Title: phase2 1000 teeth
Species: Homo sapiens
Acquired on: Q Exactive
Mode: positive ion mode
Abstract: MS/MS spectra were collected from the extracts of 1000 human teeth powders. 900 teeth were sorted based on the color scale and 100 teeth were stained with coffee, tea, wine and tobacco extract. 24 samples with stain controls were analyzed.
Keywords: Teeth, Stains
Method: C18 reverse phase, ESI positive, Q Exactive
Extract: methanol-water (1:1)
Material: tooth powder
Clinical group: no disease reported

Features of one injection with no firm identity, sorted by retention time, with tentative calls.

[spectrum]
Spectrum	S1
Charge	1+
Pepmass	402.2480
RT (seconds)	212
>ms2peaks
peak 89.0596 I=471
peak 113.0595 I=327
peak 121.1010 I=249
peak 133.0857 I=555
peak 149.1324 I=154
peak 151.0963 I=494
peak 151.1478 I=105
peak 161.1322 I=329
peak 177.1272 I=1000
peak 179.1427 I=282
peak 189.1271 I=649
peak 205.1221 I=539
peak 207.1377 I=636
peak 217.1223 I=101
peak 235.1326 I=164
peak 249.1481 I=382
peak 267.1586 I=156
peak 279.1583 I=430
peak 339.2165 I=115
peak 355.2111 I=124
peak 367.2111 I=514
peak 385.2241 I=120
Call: Best ion formula, uncertain: C20H36NO7+.
Peak assignments: 367.2111 C20H31O6+ loss of H2O + NH3; 355.2111 C19H31O6+ loss of CH5NO; 339.2165 C19H31O5+ loss of CH5NO2; 267.1586 C15H23O4+; 217.1223 C14H17O2+; 207.1377 C13H19O2+; 205.1221 C13H17O2+; 189.1271 C13H17O+; 179.1427 C12H19O+; 177.1272 C12H17O+; 161.1322 C12H17+; 151.1478 C11H19+; 151.0963 C6H15O4+; 149.1324 C11H17+; 133.0857 C6H13O3+; 121.1010 C9H13+; 113.0595 C6H9O2+; 89.0596 C4H9O2+

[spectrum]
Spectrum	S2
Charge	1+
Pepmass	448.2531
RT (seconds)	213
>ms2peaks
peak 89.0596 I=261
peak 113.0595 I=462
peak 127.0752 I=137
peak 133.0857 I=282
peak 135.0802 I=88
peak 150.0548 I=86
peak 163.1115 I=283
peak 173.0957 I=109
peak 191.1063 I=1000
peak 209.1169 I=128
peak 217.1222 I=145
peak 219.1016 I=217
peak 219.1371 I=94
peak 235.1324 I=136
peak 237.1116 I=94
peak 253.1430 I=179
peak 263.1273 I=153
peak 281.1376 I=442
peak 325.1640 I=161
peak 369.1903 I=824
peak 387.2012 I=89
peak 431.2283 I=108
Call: C21H38NO9+; most likely C21H34O9 as [M+NH4]+. No structure assigned.
Peak assignments: 431.2283 C21H35O9+ loss of NH3; 387.2012 C19H31O8+ loss of C2H7NO; 369.1903 C19H29O7+ loss of C2H9NO2; 253.1430 C14H21O4+; 237.1116 C13H17O4+; 235.1324 C14H19O3+; 219.1371 C14H19O2+; 219.1016 C13H15O3+; 217.1222 C14H17O2+; 209.1169 C12H17O3+; 191.1063 C12H15O2+; 173.0957 C12H13O+; 163.1115 C11H15O+; 150.0548 C8H8NO2+; 135.0802 C9H11O+; 133.0857 C6H13O3+; 127.0752 C7H11O2+; 113.0595 C6H9O2+; 89.0596 C4H9O2+

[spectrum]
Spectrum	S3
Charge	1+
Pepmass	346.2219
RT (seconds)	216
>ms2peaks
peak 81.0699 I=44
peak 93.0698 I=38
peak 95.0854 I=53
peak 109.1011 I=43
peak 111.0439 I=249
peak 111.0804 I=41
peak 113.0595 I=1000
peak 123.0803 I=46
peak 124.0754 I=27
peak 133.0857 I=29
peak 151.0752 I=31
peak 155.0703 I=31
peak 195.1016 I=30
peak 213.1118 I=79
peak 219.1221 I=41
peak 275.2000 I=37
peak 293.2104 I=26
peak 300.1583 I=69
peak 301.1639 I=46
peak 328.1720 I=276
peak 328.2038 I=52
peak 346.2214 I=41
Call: Best ion formula, uncertain: C17H32NO6+.
Peak assignments: 346.2214 C17H32NO6+ precursor; 301.1639 C15H25O6+ loss of C2H7N; 219.1221 C10H19O5+; 213.1118 C11H17O4+; 123.0803 C8H11O+; 113.0595 C6H9O2+; 111.0804 C7H11O+; 111.0439 C6H7O2+; 109.1011 C8H13+; 95.0854 C7H11+; 81.0699 C6H9+

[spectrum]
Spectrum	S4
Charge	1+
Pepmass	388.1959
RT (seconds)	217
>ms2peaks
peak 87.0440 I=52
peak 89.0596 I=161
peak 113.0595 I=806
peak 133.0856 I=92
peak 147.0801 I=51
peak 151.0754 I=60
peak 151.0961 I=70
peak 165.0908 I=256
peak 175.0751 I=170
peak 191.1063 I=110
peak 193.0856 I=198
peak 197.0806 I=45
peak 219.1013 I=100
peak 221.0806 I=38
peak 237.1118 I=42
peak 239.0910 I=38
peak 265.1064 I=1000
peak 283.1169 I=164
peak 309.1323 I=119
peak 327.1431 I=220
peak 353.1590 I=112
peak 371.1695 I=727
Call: C18H30NO8+; most likely C18H26O8 as [M+NH4]+. No structure assigned.
Peak assignments: 371.1695 C18H27O8+ loss of NH3; 353.1590 C18H25O7+ loss of H2O + NH3; 327.1431 C16H23O7+ loss of C2H7NO; 309.1323 C16H21O6+ loss of C2H9NO2; 283.1169 C14H19O6+; 237.1118 C13H17O4+; 197.0806 C10H13O4+; 193.0856 C11H13O3+; 191.1063 C12H15O2+; 175.0751 C11H11O2+; 165.0908 C10H13O2+; 151.0961 C6H15O4+; 151.0754 C9H11O2+; 147.0801 C10H11O+; 133.0856 C6H13O3+; 113.0595 C6H9O2+; 89.0596 C4H9O2+; 87.0440 C4H7O2+

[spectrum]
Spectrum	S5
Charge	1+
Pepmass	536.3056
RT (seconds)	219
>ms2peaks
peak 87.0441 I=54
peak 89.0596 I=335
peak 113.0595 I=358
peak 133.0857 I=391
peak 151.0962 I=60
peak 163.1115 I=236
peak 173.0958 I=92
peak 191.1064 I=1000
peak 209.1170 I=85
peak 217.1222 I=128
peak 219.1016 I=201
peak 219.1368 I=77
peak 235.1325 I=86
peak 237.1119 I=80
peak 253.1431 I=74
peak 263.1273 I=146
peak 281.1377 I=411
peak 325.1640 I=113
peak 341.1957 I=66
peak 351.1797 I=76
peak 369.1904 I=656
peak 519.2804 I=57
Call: Fragments with one fitting formula: 163.1115 C11H15O+, 133.0857 C6H13O3+, 113.0595 C6H9O2+, 89.0596 C4H9O2+, 87.0441 C4H7O2+. Possible markers: 133.0857 (polyethylene glycol unit), 89.0596 (polyethylene glycol unit). Formula: undetermined. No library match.

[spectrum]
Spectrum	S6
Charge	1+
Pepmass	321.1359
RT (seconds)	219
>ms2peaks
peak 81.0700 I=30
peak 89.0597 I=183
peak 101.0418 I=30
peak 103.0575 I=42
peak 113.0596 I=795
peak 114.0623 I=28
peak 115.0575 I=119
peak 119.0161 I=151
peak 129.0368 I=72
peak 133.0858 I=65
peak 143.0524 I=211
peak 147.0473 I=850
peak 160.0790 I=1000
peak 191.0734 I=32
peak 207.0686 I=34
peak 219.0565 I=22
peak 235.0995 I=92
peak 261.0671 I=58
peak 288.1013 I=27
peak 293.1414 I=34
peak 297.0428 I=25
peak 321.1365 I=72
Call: Best ion formula, uncertain: C14H25O6S+.
Peak assignments: 321.1365 C14H25O6S+ precursor; 235.0995 C10H19O4S+ loss of C4H6O2; 147.0473 C6H11O2S+; 143.0524 C7H11OS+; 133.0858 C6H13O3+; 129.0368 C6H9OS+; 119.0161 C4H7O2S+; 115.0575 C6H11S+; 113.0596 C6H9O2+; 103.0575 C5H11S+; 89.0597 C4H9O2+

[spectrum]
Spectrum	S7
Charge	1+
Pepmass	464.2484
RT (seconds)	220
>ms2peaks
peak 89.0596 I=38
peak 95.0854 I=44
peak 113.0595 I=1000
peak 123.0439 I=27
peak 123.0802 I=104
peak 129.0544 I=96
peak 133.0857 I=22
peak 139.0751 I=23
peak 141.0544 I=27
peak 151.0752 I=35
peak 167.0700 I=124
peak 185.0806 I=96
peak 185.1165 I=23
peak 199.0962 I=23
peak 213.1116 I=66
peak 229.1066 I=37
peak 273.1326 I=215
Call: C21H38NO10+; most likely C21H34O10 as [M+NH4]+. No structure assigned.
Peak assignments: 273.1326 C13H21O6+; 213.1116 C11H17O4+; 185.0806 C9H13O4+; 167.0700 C9H11O3+; 129.0544 C6H9O3+; 123.0802 C8H11O+; 113.0595 C6H9O2+; 95.0854 C7H11+

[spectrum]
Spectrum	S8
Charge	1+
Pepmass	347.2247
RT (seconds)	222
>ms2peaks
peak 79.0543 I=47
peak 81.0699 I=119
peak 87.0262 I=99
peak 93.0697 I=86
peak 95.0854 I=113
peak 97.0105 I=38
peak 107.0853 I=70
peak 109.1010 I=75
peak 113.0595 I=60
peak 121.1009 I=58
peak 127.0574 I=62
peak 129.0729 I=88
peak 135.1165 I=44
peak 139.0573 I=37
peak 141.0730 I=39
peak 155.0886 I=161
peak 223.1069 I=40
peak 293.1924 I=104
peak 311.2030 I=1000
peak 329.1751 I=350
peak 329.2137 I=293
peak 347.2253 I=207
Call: Mass differences fit H2O to 329.2137, 2 H2O to 311.2030, 3 H2O to 293.1924. Fragments with one fitting formula: 121.1009 C9H13+, 113.0595 C6H9O2+, 109.1010 C8H13+, 107.0853 C8H11+, 95.0854 C7H11+, 93.0697 C7H9+, 81.0699 C6H9+. Formula: undetermined. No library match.

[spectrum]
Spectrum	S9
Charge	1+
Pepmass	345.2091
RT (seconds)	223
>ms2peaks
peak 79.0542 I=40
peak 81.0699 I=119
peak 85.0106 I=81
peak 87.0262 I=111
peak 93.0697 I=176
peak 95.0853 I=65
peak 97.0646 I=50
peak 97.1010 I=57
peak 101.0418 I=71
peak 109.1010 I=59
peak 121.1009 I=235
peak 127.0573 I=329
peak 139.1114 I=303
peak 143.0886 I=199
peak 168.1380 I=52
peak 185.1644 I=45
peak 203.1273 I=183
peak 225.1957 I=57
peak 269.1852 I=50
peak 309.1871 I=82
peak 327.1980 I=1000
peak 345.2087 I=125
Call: Mass differences fit H2O to 327.1980. Fragments with one fitting formula: 139.1114 C9H15O+, 121.1009 C9H13+, 109.1010 C8H13+, 97.1010 C7H13+, 95.0853 C7H11+, 93.0697 C7H9+, 81.0699 C6H9+. Tentative formulas, best first: C18H33O4S+ (88% of fragment height). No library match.

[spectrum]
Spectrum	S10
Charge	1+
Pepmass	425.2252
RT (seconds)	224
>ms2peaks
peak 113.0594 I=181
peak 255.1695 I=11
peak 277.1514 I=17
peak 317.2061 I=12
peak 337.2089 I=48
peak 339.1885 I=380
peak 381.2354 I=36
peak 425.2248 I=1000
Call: C19H34N2NaO7+; most likely C19H34N2O7 as [M+Na]+. No structure assigned. Class: Carboxylic acids and derivatives.
Structure candidates for C19H34N2O7 [M+Na]+, most likely first: C=C(C)C(=O)OCCOC(=O)NCC(C)(C)CC(C)CCNC(=O)OCCO, p=11%; C=C(C)C(=O)OCCOC(=O)NCCC(C)CC(C)(C)CNC(=O)OCCO, p=9%; C=C(C)C(=O)OCCOC(=O)NCC(C)CC(C)(C)CCNC(=O)OCCO (in silico), p=7%; C=C(C)C(=O)OCCOC(=O)NCCC(C)(C)CC(C)CNC(=O)OCCO (in silico), p=6%; none of these, p=67%
Peak assignments: 425.2248 C19H34N2NaO7+ precursor; 381.2354 C18H34N2NaO5+ loss of CO2; 339.1885 C15H28N2NaO5+ loss of C4H6O2; 337.2089 C16H30N2NaO4+ loss of C3H4O3; 277.1514 C13H22N2NaO3+; 113.0594 C6H9O2+

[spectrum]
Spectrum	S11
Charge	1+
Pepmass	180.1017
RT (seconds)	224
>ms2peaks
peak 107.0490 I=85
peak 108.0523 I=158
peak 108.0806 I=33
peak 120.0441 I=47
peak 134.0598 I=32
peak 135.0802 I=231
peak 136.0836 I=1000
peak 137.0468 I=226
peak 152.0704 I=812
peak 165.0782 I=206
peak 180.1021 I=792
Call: C10H14NO2+; most likely C10H13NO2 as [M+H]+. No structure assigned. This scan alone may not settle the call.
Structure candidates for C10H13NO2 [M+H]+, most likely first: 2-(4-ethoxyphenyl)acetamide, CCOc1ccc(CC(N)=O)cc1, p=19%; ethyl 2-amino-2-phenylacetate, CCOC(=O)C(N)c1ccccc1, p=7%; none of these, p=74%
Peak assignments: 180.1021 C10H14NO2+ precursor; 165.0782 C9H11NO2+•; 152.0704 C8H10NO2+ loss of C2H4; 137.0468 C7H7NO2+•; 135.0802 C9H11O+ loss of CH3NO; 120.0441 C7H6NO+ loss of C3H8O; 107.0490 C7H7O+ loss of C3H7NO

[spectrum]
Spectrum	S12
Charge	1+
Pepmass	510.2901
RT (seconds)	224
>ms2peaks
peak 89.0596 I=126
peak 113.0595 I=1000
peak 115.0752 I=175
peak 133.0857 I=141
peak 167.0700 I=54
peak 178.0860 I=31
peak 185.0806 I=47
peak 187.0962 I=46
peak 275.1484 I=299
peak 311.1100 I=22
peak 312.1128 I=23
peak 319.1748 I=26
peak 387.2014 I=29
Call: C23H44NO11+; most likely C23H40O11 as [M+NH4]+. No structure assigned.
Peak assignments: 275.1484 C13H23O6+; 187.0962 C9H15O4+; 185.0806 C9H13O4+; 167.0700 C9H11O3+; 133.0857 C6H13O3+; 115.0752 C6H11O2+; 113.0595 C6H9O2+; 89.0596 C4H9O2+

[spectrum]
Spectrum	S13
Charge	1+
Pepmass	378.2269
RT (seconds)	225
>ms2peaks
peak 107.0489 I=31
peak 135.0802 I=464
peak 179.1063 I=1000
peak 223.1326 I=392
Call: [M+NH4]+ of C21H28O5, probably CC(C)(c1ccc(OCCO)cc1)c1ccc(OCCOCCO)cc1. Class: Benzene and substituted derivatives.
Structure candidates for C21H28O5 [M+NH4]+, most likely first: CC(C)(c1ccc(OCCO)cc1)c1ccc(OCCOCCO)cc1, p=81%; none of these, p=19%
Peak assignments: 223.1326 C13H19O3+ (piece *C(C)(C)c1ccc(OCCOCCO)cc1); 179.1063 C11H15O2+ (piece *C(C)(C)c1ccc(OCCO)cc1); 135.0802 C9H11O+

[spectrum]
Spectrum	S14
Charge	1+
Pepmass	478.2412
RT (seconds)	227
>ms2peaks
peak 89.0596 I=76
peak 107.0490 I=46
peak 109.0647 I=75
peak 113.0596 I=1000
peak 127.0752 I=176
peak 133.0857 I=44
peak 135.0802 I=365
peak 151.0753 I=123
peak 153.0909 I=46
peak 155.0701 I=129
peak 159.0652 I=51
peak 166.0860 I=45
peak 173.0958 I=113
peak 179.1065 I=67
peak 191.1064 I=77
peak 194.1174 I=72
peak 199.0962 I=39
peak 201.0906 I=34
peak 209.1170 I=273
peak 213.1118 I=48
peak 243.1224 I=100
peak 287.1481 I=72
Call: C25H36NO8+; most likely C25H32O8 as [M+NH4]+. No structure assigned. Class: Benzene and substituted derivatives. This scan alone may not settle the call.
Peak assignments: 287.1481 C14H23O6+; 243.1224 C12H19O5+; 213.1118 C11H17O4+; 209.1170 C12H17O3+; 194.1174 C11H16NO2+; 191.1064 C12H15O2+; 179.1065 C11H15O2+; 173.0958 C12H13O+; 166.0860 C9H12NO2+; 159.0652 C7H11O4+; 155.0701 C8H11O3+; 153.0909 C9H13O2+; 151.0753 C9H11O2+; 135.0802 C9H11O+; 133.0857 C6H13O3+; 127.0752 C7H11O2+; 113.0596 C6H9O2+; 109.0647 C7H9O+; 107.0490 C7H7O+; 89.0596 C4H9O2+

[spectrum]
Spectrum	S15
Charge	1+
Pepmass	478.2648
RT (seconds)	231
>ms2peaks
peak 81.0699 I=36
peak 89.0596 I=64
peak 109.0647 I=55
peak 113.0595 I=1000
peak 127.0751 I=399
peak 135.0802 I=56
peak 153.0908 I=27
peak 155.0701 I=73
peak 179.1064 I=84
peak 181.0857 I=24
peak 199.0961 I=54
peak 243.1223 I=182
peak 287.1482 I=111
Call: Fragments with one fitting formula: 155.0701 C8H11O3+, 135.0802 C9H11O+, 127.0751 C7H11O2+, 113.0595 C6H9O2+, 109.0647 C7H9O+, 89.0596 C4H9O2+. Tentative formulas, best first: C22H40NO10+ (98% of fragment height). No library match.

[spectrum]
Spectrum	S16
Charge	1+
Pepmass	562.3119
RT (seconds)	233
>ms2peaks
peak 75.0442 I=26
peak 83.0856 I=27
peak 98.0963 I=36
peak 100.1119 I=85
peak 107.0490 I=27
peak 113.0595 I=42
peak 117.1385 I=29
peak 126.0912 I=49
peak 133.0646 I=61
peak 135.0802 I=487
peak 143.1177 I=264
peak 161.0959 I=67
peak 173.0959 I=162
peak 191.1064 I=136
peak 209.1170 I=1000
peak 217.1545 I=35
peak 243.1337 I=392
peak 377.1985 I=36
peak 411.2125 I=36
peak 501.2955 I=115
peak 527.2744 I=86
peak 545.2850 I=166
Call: Mass differences fit NH3 to 545.2850. Tentative formulas, best first: C29H44N3O8+ (97% of fragment height). If C29H44N3O8+: assigned ions: 545.2850 C29H41N2O8+, 527.2744 C29H39N2O7+, 501.2955 C28H41N2O6+, 243.1337 C11H19N2O4+, 209.1170 C12H17O3+, 191.1064 C12H15O2+, 173.0959 C12H13O+, 161.0959 C11H13O+, 143.1177 C7H15N2O+, 135.0802 C9H11O+, 133.0646 C9H9O+, 126.0912 C7H12NO+, 113.0595 C6H9O2+, 100.1119 C6H14N+. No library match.

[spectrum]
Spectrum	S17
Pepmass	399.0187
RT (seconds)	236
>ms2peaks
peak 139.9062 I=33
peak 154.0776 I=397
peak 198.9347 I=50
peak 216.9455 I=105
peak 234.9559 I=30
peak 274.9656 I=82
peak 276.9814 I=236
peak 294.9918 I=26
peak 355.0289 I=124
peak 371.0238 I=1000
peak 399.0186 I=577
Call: Mass differences fit CO to 371.0238, CO2 to 355.0289. Formula: undetermined. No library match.

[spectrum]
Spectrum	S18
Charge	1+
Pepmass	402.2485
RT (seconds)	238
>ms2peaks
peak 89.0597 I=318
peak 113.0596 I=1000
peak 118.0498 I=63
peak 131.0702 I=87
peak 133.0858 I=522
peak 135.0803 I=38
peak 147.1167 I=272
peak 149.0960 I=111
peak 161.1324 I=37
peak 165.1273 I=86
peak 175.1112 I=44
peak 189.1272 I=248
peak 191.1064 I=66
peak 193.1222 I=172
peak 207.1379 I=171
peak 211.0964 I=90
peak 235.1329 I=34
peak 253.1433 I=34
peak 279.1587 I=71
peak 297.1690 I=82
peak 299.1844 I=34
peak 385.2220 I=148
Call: Best ion formula, uncertain: C20H36NO7+. This scan alone may not settle the call.
Peak assignments: 385.2220 C20H33O7+ loss of NH3; 297.1690 C16H25O5+; 211.0964 C11H15O4+; 207.1379 C13H19O2+; 193.1222 C12H17O2+; 191.1064 C12H15O2+; 189.1272 C13H17O+; 175.1112 C12H15O+; 165.1273 C11H17O+; 149.0960 C10H13O+; 147.1167 C11H15+; 133.0858 C6H13O3+; 131.0702 C6H11O3+; 113.0596 C6H9O2+; 89.0597 C4H9O2+

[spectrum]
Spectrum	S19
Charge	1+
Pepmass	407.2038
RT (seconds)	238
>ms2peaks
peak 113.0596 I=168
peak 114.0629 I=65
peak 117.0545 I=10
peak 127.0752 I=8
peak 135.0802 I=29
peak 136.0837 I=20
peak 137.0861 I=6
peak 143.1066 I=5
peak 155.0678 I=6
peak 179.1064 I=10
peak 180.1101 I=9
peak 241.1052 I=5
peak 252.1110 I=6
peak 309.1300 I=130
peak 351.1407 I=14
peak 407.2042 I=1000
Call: Best ion formula, uncertain: C20H32NaO7+. Another ion of the same compound would help confirm this.
Peak assignments: 407.2042 C20H32NaO7+ precursor; 351.1407 C16H24NaO7+ loss of C4H8; 309.1300 C14H22NaO6+ loss of C6H10O; 179.1064 C11H15O2+; 135.0802 C9H11O+; 127.0752 C7H11O2+; 117.0545 C5H9O3+; 113.0596 C6H9O2+

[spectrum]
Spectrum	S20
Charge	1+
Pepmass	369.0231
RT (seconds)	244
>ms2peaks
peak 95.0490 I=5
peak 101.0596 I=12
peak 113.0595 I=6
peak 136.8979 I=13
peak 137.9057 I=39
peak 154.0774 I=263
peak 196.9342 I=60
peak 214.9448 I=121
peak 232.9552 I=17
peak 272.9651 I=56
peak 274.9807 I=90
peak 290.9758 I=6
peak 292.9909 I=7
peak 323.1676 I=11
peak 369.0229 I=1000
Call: Likely inorganic or metal-containing ion.

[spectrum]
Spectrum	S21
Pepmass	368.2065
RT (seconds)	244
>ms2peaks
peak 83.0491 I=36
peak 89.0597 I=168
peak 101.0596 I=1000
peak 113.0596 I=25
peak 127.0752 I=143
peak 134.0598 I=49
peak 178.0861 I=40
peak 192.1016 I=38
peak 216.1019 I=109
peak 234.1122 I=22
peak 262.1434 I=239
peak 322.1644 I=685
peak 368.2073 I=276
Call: Best ion formula, uncertain: C19H30NO6+.
Peak assignments: 368.2073 C19H30NO6+ precursor; 322.1644 C17H24NO5+ loss of C2H6O; 262.1434 C15H20NO3+; 178.0861 C10H12NO2+; 134.0598 C8H8NO+; 127.0752 C7H11O2+; 101.0596 C5H9O2+; 89.0597 C4H9O2+

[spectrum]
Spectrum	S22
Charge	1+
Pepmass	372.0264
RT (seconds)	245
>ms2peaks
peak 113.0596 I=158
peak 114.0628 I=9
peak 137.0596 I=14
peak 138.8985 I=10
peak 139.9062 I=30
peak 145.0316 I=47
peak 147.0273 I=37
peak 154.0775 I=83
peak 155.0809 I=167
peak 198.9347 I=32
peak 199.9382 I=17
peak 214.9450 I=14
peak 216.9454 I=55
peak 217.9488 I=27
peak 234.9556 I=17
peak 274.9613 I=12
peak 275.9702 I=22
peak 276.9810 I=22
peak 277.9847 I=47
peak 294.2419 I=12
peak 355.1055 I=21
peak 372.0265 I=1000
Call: Likely inorganic or metal-containing ion.
